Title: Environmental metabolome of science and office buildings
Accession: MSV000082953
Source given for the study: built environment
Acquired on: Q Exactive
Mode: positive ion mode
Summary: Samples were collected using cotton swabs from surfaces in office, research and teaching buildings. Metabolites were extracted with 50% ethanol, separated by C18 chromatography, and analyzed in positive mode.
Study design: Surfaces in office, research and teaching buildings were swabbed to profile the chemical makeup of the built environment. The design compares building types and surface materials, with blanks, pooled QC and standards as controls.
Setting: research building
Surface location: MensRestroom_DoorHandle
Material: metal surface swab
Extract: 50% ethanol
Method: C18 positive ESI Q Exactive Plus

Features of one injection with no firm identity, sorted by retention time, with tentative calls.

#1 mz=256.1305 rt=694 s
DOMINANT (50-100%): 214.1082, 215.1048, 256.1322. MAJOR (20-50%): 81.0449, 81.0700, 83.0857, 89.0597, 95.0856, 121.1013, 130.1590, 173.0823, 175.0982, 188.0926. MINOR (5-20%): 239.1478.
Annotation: Small ions: 173.0823 C9H9N4+, 130.1590 C8H20N+, 121.1013 C9H13+, 95.0856 C7H11+, 89.0597 C4H9O2+, 83.0857 C6H11+, 81.0700 C6H9+, 81.0449 C4H5N2+. Commonly read as 89.0597 (polyethylene glycol unit), though other structures fit.

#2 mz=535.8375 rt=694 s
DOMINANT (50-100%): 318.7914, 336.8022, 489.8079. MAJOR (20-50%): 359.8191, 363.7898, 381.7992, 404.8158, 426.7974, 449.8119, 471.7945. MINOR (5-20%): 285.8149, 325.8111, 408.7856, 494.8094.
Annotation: Reads as inorganic or metal-containing ion. Confidence 0.80.

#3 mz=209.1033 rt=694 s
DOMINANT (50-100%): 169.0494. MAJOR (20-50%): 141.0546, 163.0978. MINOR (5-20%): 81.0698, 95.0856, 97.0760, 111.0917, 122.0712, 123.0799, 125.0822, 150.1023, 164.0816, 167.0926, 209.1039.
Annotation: Ion formula probably C9H13N4O2+. A better scan would help confirm this. Confidence 0.76.
Peaks:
- 209.1039 C9H13N4O2+ (precursor)
- 167.0926 C7H11N4O+ loss of C2H2O
- 164.0816 C8H10N3O+ loss of CH3NO
- 163.0978 C8H11N4+ loss of CH2O2
- 150.1023 C8H12N3+ loss of CHNO2
- 125.0822 C5H9N4+ loss of C4H4O2
- 122.0712 C6H8N3+ loss of C3H5NO2
- 111.0917 C6H11N2+ loss of C3H2N2O2
- 97.0760 C5H9N2+
- 95.0856 C7H11+
- 81.0698 C6H9+

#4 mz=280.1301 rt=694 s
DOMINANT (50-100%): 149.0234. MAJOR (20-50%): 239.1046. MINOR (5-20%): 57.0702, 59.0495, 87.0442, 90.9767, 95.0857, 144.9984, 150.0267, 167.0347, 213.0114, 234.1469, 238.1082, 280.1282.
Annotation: Small ions: 95.0857 C7H11+, 87.0442 C4H7O2+, 59.0495 C3H7O+, 57.0702 C4H9+.

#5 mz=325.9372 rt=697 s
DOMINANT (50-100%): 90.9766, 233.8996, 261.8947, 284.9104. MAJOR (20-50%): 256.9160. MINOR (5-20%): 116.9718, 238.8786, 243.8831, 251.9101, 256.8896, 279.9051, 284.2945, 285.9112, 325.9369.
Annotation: Reads as inorganic or metal-containing ion. Confidence 0.80.

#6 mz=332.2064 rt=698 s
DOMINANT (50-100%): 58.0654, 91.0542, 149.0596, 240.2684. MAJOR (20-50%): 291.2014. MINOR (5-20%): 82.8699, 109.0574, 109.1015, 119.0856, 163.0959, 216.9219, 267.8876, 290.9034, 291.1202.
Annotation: Ion formula probably C16H30NO6+. This spectrum alone may not be enough to confirm it. Confidence 0.68.
Peaks:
- 163.0959 C7H15O4+
- 149.0596 C9H9O2+
- 119.0856 C9H11+
- 109.1015 C8H13+
- 91.0542 C7H7+
- 58.0654 C3H8N+

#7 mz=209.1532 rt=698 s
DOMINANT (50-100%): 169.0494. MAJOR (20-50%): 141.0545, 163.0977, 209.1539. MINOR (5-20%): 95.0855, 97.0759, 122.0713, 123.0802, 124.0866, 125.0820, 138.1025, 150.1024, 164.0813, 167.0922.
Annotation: Ion formula probably C13H21O2+. This spectrum alone may not be enough to confirm it. Some main peaks are unassigned, so the spectrum may be mixed.

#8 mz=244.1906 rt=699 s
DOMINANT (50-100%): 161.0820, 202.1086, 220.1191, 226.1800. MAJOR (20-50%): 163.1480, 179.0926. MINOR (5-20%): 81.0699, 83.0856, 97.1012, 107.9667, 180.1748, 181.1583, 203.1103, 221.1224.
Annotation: C13H26NO3+; most likely C13H25NO3 as [M+H]+. No structure assigned. Some main peaks are unassigned, so the spectrum may be mixed.
